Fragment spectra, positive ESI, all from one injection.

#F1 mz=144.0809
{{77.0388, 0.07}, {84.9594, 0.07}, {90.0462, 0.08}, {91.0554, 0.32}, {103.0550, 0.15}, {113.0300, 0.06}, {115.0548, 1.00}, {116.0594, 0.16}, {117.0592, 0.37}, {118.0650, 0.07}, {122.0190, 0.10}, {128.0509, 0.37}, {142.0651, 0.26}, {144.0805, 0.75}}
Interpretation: Composition C10H10N+; not identified further. RT 91 s.

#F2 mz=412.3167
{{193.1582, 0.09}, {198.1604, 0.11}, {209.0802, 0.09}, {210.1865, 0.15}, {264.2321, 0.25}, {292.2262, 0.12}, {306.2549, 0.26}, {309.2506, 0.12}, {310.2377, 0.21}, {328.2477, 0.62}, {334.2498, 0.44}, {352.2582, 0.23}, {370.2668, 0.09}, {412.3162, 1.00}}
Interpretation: Candidate ion formulas, none certain: C22H42N3O4+ 0.32. RT 241 s.

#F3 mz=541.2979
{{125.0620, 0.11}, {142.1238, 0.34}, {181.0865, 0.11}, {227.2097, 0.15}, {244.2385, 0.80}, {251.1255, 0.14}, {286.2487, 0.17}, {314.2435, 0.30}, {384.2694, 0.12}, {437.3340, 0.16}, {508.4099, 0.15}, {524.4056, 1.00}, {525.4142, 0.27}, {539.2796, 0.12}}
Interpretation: No annotation. RT 257 s.

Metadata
Source: Ceratotherium simum simum
Instrument: maXis
Study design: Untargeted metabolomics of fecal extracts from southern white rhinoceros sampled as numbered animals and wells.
Sample metadata: material: feces; method: C18 RP-UHPLC, positive mode, Bruker maXis Impact; extract: methanol
Data set: SD Zoo - TheWilds - Maxis
